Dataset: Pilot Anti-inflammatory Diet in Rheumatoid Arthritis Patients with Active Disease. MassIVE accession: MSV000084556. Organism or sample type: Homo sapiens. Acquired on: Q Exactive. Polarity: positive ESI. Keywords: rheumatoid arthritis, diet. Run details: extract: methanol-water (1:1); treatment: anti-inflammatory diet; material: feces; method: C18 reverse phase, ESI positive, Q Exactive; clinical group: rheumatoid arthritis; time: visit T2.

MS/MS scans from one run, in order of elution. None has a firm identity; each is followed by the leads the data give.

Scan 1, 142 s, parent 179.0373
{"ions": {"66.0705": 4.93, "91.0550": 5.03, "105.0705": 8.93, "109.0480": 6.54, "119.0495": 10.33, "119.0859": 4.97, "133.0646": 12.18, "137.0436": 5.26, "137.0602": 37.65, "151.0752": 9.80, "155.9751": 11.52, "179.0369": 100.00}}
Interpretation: No confident formula. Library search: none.

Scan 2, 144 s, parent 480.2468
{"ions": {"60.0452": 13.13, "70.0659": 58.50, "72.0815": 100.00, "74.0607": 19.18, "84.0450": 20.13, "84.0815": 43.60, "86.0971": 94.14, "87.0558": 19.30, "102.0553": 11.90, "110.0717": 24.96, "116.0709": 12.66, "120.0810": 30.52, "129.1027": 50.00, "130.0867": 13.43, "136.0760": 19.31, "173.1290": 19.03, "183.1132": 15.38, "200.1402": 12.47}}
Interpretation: Likely formula C25H35N3O5 ([M+Na]+, ion C25H35N3NaO5+). Another ion of the same compound would help confirm this.
Peaks: 200.1402 C9H18N3O2+; 183.1132 C9H15N2O2+; 173.1290 C8H17N2O2+; 136.0760 C8H10NO+; 130.0867 C6H12NO2+; 129.1027 C6H13N2O+; 120.0810 C8H10N+; 116.0709 C5H10NO2+; 110.0717 C5H8N3+; 102.0553 C4H8NO2+; 87.0558 C3H7N2O+; 86.0971 C5H12N+; 84.0815 C5H10N+; 84.0450 C4H6NO+; 74.0607 C3H8NO+; 72.0815 C4H10N+; 70.0659 C4H8N+; 60.0452 C2H6NO+

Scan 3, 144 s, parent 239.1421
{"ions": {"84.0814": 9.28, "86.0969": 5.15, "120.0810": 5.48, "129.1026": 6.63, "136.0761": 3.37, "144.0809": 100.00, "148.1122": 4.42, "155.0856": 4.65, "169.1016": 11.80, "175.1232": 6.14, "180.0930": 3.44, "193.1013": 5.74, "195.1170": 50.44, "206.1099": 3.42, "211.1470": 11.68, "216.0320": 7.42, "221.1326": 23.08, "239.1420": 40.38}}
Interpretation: Tentative composition C17H19O+. A better scan would help confirm this.

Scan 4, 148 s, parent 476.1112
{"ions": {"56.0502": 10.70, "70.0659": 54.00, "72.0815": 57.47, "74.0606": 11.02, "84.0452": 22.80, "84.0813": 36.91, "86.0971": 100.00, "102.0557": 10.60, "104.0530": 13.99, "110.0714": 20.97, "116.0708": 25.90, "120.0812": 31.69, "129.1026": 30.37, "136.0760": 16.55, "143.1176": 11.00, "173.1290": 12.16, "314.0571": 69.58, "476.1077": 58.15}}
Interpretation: Small ions: 173.1290 C8H17N2O2+, 136.0760 C8H10NO+, 129.1026 C6H13N2O+, 120.0812 C8H10N+, 116.0708 C5H10NO2+, 110.0714 C5H8N3+, 102.0557 C4H8NO2+, 86.0971 C5H12N+, 84.0813 C5H10N+, 74.0606 C3H8NO+, 72.0815 C4H10N+. Possible markers: 136.0760 (tyrosine immonium), 120.0812 (phenylalanine immonium), 110.0714 (histidine immonium). No confident formula. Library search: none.

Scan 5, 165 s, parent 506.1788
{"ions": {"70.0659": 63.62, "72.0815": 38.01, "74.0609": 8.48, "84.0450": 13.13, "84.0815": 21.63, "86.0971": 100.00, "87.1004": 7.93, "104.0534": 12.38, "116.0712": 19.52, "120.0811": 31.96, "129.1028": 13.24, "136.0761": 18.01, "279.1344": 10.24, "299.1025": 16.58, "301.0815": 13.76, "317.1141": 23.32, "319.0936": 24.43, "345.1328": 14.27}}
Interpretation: Small ions: 136.0761 C8H10NO+, 129.1028 C6H13N2O+, 120.0811 C8H10N+, 116.0712 C5H10NO2+, 86.0971 C5H12N+, 84.0815 C5H10N+, 84.0450 C4H6NO+, 72.0815 C4H10N+, 70.0659 C4H8N+. Possible markers: 136.0761 (tyrosine immonium), 120.0811 (phenylalanine immonium), 86.0971 (leucine or isoleucine immonium). No confident formula. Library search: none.

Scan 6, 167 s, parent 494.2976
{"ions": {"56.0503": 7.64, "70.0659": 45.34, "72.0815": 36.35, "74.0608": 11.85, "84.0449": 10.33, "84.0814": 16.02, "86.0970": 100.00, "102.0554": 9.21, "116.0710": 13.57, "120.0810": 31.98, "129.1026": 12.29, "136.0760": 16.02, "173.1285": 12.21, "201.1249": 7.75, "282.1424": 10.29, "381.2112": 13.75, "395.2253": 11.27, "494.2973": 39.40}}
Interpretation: Small ions: 173.1285 C8H17N2O2+, 136.0760 C8H10NO+, 129.1026 C6H13N2O+, 120.0810 C8H10N+, 116.0710 C5H10NO2+, 102.0554 C4H8NO2+, 86.0970 C5H12N+, 84.0814 C5H10N+, 84.0449 C4H6NO+, 74.0608 C3H8NO+, 72.0815 C4H10N+, 70.0659 C4H8N+. Possible markers: 136.0760 (tyrosine immonium), 120.0810 (phenylalanine immonium), 86.0970 (leucine or isoleucine immonium). Candidate ion formulas, none certain: C24H40N5O6+ (score 0.11, explains 78%). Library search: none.

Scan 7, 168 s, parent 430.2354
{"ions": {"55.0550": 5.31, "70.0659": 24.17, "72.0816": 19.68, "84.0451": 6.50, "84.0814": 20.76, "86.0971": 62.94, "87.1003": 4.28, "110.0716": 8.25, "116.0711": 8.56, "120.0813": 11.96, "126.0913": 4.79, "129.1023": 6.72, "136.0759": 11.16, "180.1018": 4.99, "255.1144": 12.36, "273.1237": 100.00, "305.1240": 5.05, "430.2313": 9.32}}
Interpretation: Small ions: 136.0759 C8H10NO+, 129.1023 C6H13N2O+, 120.0813 C8H10N+, 116.0711 C5H10NO2+, 110.0716 C5H8N3+, 86.0971 C5H12N+, 84.0814 C5H10N+, 84.0451 C4H6NO+. Possible markers: 86.0971 (leucine or isoleucine immonium), 84.0814 (lysine or pipecolate immonium). No confident formula. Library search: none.

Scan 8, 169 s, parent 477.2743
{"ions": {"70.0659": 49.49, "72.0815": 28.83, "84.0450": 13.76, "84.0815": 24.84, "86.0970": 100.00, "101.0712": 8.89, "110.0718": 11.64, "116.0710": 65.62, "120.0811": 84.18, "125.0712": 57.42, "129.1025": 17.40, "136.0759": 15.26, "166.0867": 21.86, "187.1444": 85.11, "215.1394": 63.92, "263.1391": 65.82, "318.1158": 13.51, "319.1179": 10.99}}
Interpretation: Small ions: 166.0867 C9H12NO2+, 136.0759 C8H10NO+, 129.1025 C6H13N2O+, 125.0712 C6H9N2O+, 120.0811 C8H10N+, 116.0710 C5H10NO2+, 110.0718 C5H8N3+, 101.0712 C4H9N2O+, 86.0970 C5H12N+, 84.0815 C5H10N+, 84.0450 C4H6NO+, 72.0815 C4H10N+. Possible markers: 136.0759 (tyrosine immonium), 120.0811 (phenylalanine immonium), 86.0970 (leucine or isoleucine immonium). Candidate ion formulas, none certain: C29H37N2O4+ (score 0.47, explains 82%). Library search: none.

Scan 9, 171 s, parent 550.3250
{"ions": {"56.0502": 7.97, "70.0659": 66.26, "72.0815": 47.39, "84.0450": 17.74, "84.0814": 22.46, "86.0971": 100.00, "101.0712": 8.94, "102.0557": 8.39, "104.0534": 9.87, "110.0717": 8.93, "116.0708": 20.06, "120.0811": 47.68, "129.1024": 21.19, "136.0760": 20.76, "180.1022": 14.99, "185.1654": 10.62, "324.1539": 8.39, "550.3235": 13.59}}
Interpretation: Small ions: 136.0760 C8H10NO+, 129.1024 C6H13N2O+, 120.0811 C8H10N+, 116.0708 C5H10NO2+, 110.0717 C5H8N3+, 102.0557 C4H8NO2+, 101.0712 C4H9N2O+, 86.0971 C5H12N+, 84.0814 C5H10N+, 84.0450 C4H6NO+, 72.0815 C4H10N+, 70.0659 C4H8N+, 56.0502 C3H6N+. Possible markers: 136.0760 (tyrosine immonium), 120.0811 (phenylalanine immonium), 86.0971 (leucine or isoleucine immonium). No confident formula. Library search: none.

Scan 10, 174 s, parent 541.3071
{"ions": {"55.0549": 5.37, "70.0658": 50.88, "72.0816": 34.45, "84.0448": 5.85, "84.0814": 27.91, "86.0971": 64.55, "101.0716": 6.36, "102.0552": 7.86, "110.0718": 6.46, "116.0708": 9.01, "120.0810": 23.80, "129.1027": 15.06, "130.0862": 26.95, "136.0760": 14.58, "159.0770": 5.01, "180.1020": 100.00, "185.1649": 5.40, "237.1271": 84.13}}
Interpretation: Small ions: 159.0770 C6H11N2O3+, 136.0760 C8H10NO+, 130.0862 C6H12NO2+, 129.1027 C6H13N2O+, 120.0810 C8H10N+, 116.0708 C5H10NO2+, 110.0718 C5H8N3+, 102.0552 C4H8NO2+, 101.0716 C4H9N2O+, 86.0971 C5H12N+, 84.0814 C5H10N+, 84.0448 C4H6NO+, 70.0658 C4H8N+, 55.0549 C4H7+. Possible markers: 120.0810 (phenylalanine immonium), 86.0971 (leucine or isoleucine immonium), 84.0814 (lysine or pipecolate immonium). Candidate ion formulas, none certain: C34H41N2O4+ (score 0.10, explains 85%). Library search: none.

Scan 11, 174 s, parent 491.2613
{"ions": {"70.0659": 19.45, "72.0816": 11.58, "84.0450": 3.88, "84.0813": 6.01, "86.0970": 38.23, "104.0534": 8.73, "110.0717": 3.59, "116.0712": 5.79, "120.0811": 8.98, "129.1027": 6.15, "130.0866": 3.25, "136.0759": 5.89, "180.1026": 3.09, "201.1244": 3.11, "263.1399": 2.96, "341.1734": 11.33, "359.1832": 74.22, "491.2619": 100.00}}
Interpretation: Small ions: 136.0759 C8H10NO+, 129.1027 C6H13N2O+, 120.0811 C8H10N+, 116.0712 C5H10NO2+, 86.0970 C5H12N+, 84.0813 C5H10N+, 84.0450 C4H6NO+. Possible markers: 86.0970 (leucine or isoleucine immonium). Candidate ion formulas, none certain: C23H35N6O6+ (score 0.08, explains 79%). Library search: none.

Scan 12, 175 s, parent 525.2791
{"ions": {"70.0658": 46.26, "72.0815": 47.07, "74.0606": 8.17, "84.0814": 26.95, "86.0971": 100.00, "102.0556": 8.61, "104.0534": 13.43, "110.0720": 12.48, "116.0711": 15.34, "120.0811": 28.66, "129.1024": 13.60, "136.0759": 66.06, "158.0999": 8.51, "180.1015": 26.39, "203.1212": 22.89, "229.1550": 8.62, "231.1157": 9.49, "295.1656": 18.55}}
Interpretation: Small ions: 136.0759 C8H10NO+, 129.1024 C6H13N2O+, 120.0811 C8H10N+, 116.0711 C5H10NO2+, 102.0556 C4H8NO2+, 86.0971 C5H12N+, 84.0814 C5H10N+, 74.0606 C3H8NO+, 70.0658 C4H8N+. Possible markers: 136.0759 (tyrosine immonium), 120.0811 (phenylalanine immonium), 86.0971 (leucine or isoleucine immonium). No confident formula. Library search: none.

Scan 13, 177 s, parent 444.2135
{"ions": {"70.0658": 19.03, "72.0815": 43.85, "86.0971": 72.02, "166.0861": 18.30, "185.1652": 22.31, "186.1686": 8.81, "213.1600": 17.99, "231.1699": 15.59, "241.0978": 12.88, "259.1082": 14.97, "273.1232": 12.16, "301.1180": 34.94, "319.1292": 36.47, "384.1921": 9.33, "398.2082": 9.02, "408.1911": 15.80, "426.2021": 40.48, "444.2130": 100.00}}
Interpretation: Losses from the precursor: CH2O2 to 398.2082, C2H4O2 to 384.1921. Candidate ion formulas, none certain: C23H30N3O6+ (score 0.82, explains 90%). If right, neutral C23H29N3O6, [M+H]+. Under C23H30N3O6+: peaks explained: 426.2021 C23H28N3O5+, 408.1911 C23H26N3O4+, 398.2082 C22H28N3O4+, 384.1921 C21H26N3O4+, 319.1292 C16H19N2O5+, 301.1180 C16H17N2O4+, 273.1232 C15H17N2O3+, 259.1082 C14H15N2O3+, 241.0978 C14H13N2O2+, 231.1699 C11H23N2O3+, 213.1600 C11H21N2O2+, 185.1652 C10H21N2O+, 166.0861 C9H12NO2+, 86.0971 C5H12N+, 72.0815 C4H10N+, 70.0658 C4H8N+. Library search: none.

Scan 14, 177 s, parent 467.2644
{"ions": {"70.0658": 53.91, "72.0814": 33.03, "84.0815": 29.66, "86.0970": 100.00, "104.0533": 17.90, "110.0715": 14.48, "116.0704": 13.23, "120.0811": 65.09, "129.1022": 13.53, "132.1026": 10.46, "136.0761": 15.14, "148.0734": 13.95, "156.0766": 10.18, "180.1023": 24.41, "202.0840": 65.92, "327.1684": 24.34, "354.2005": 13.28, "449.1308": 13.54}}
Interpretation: Small ions: 156.0766 C6H10N3O2+, 136.0761 C8H10NO+, 132.1026 C6H14NO2+, 129.1022 C6H13N2O+, 120.0811 C8H10N+, 116.0704 C5H10NO2+, 110.0715 C5H8N3+, 86.0970 C5H12N+, 84.0815 C5H10N+, 72.0814 C4H10N+, 70.0658 C4H8N+. Possible markers: 136.0761 (tyrosine immonium), 120.0811 (phenylalanine immonium), 86.0970 (leucine or isoleucine immonium). No confident formula. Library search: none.

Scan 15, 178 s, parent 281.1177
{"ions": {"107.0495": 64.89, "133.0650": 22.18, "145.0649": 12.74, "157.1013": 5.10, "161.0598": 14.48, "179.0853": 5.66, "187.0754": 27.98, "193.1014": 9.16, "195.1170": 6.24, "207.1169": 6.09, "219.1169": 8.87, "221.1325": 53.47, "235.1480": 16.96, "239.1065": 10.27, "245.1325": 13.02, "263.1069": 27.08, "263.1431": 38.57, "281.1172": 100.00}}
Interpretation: Tentative composition C18H17O3+. A better scan would help confirm this.
Structure candidates for C18H18O4 [M+H-H2O]+, most likely first: Enterolactone, O=C1OCC(Cc2cccc(O)c2)C1Cc1cccc(O)c1: 30%; not listed: 70%
Peaks: 281.1172 C18H17O3+ (precursor); 263.1069 C18H15O2+ (H2O lost); 239.1065 C16H15O2+ (C2H2O lost); 219.1169 C17H15+ (CH2O3 lost); 207.1169 C16H15+ (C2H2O3 lost); 195.1170 C15H15+ (C3H2O3 lost); 193.1014 C15H13+ (C3H4O3 lost); 187.0754 C12H11O2+ (C6H6O lost); 179.0853 C14H11+; 161.0598 C10H9O2+; 157.1013 C12H13+; 145.0649 C10H9O+; 133.0650 C9H9O+; 107.0495 C7H7O+

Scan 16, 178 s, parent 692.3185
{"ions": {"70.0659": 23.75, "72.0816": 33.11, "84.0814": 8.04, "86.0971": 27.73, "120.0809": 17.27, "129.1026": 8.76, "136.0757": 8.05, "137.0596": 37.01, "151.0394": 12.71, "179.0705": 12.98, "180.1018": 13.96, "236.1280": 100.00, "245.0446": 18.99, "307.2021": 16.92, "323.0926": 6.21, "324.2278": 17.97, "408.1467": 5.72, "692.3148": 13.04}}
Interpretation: Small ions: 136.0757 C8H10NO+, 129.1026 C6H13N2O+, 120.0809 C8H10N+, 86.0971 C5H12N+, 84.0814 C5H10N+. Possible markers: 120.0809 (phenylalanine immonium), 86.0971 (leucine or isoleucine immonium). No confident formula. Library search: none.

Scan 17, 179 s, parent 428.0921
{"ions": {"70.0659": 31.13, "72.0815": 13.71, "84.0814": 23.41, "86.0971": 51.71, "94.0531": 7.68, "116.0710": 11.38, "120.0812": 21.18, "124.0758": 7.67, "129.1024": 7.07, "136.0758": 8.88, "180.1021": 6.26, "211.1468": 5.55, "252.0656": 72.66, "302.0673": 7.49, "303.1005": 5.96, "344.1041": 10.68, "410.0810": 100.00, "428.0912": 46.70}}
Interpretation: Small ions: 136.0758 C8H10NO+, 129.1024 C6H13N2O+, 124.0758 C7H10NO+, 120.0812 C8H10N+, 116.0710 C5H10NO2+, 86.0971 C5H12N+, 84.0814 C5H10N+, 72.0815 C4H10N+. Possible markers: 120.0812 (phenylalanine immonium), 86.0971 (leucine or isoleucine immonium), 84.0814 (lysine or pipecolate immonium). Candidate ion formulas, none certain: C20H18N3O6S+ (score 0.08, explains 87%). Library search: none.

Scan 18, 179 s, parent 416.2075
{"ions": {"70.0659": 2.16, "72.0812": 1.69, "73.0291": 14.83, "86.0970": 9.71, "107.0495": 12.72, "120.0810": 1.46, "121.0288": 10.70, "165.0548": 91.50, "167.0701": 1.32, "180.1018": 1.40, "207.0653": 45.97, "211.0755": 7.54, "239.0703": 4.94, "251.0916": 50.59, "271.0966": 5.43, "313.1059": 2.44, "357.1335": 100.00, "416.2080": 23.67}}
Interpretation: Tentative composition C23H30NO6+.
Peaks: 416.2080 C23H30NO6+ (precursor); 357.1335 C20H21O6+ (C3H9N lost); 271.0966 C16H15O4+; 251.0916 C13H15O5+; 239.0703 C15H11O3+; 211.0755 C14H11O2+; 207.0653 C11H11O4+; 165.0548 C9H9O3+; 121.0288 C7H5O2+; 107.0495 C7H7O+; 86.0970 C5H12N+; 73.0291 C3H5O2+

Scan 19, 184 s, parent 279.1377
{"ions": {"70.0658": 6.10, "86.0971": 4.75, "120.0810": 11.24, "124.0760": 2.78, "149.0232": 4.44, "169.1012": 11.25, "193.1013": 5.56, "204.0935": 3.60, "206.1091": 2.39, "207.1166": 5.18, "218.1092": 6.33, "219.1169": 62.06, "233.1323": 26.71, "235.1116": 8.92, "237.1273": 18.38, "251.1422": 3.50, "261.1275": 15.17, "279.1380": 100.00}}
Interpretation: Losses from the precursor: H2O to 261.1275, C2H2O to 237.1273, CH2O2 to 233.1323, C2H4O2 to 219.1169. Candidate ion formulas, none certain: C19H19O2+ (score 0.89, explains 76%); C11H23N2O4S+ (score 0.11, explains 92%). Under C19H19O2+: fragment formulas: 261.1275 C19H17O+, 237.1273 C17H17O+, 235.1116 C17H15O+, 233.1323 C18H17+, 219.1169 C17H15+, 207.1166 C16H15+, 193.1013 C15H13+, 169.1012 C13H13+. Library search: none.

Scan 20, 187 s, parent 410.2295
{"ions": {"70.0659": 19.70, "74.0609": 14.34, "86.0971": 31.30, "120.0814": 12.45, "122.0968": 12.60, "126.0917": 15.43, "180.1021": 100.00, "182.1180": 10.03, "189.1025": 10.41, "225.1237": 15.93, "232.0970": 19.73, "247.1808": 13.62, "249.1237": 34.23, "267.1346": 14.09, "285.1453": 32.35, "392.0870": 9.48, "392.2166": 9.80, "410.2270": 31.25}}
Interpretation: Small ions: 126.0917 C7H12NO+, 122.0968 C8H12N+, 120.0814 C8H10N+, 86.0971 C5H12N+. Possible markers: 86.0971 (leucine or isoleucine immonium). Candidate ion formulas, none certain: C20H32N3O6+ (score 0.46, explains 79%). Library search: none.

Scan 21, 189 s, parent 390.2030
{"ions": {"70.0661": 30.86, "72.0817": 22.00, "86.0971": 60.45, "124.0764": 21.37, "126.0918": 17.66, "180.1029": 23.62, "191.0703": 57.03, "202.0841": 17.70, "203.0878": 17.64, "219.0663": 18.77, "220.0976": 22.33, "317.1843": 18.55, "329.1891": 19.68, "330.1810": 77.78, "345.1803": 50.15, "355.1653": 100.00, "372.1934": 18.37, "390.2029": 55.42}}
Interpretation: Losses from the precursor: H2O to 372.1934. Small ions: 126.0918 C7H12NO+, 124.0764 C7H10NO+, 86.0971 C5H12N+. Possible markers: 86.0971 (leucine or isoleucine immonium). Candidate ion formulas, none certain: C20H28N3O5+ (score 0.42, explains 75%). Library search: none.

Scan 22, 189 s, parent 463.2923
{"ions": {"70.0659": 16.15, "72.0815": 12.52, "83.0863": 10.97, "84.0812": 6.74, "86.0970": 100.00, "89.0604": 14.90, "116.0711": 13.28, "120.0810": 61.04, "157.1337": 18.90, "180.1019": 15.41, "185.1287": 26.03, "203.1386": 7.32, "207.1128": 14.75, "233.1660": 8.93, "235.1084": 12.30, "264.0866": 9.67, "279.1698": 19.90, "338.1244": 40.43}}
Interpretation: Tentative composition C24H39N4O5+.
Peaks: 279.1698 C15H23N2O3+; 264.0866 C13H14NO5+; 235.1084 C12H15N2O3+; 233.1660 C14H21N2O+; 207.1128 C11H15N2O2+; 203.1386 C9H19N2O3+; 185.1287 C9H17N2O2+; 180.1019 C10H14NO2+; 157.1337 C8H17N2O+; 120.0810 C8H10N+; 116.0711 C5H10NO2+; 86.0970 C5H12N+; 84.0812 C5H10N+; 83.0863 C6H11+; 72.0815 C4H10N+; 70.0659 C4H8N+

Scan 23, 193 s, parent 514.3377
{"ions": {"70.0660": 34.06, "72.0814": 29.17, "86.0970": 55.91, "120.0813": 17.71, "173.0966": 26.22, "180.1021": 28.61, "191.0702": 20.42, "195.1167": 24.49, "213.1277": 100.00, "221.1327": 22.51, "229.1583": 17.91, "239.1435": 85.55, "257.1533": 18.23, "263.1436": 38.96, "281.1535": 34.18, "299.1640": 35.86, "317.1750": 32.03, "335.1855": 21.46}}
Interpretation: Candidate ion formulas, none certain: C27H48NO8+ (score 0.62, explains 80%). Under C27H48NO8+: fragments: 281.1535 C19H21O2+, 263.1436 C19H19O+, 257.1533 C17H21O2+, 239.1435 C17H19O+, 229.1583 C16H21O+, 221.1327 C17H17+, 213.1277 C15H17O+, 195.1167 C15H15+, 191.0702 C11H11O3+, 180.1021 C10H14NO2+, 173.0966 C12H13O+, 120.0813 C8H10N+, 86.0970 C5H12N+, 72.0814 C4H10N+, 70.0660 C4H8N+. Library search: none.

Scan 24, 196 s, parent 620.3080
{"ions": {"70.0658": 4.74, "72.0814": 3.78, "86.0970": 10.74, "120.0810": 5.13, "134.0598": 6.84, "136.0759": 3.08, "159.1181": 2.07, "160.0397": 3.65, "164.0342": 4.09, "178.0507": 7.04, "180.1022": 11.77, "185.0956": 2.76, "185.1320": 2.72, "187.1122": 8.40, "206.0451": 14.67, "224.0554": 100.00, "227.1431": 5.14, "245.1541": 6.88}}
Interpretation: Small ions: 120.0810 C8H10N+, 86.0970 C5H12N+. No confident formula. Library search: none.

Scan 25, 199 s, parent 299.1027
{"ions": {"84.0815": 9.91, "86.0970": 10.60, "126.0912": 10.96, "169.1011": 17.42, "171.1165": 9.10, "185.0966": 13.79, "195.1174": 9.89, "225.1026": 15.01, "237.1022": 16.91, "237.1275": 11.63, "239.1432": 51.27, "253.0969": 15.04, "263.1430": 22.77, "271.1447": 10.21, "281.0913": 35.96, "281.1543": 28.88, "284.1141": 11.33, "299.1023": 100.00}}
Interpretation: Tentative composition C16H15N2O4+.
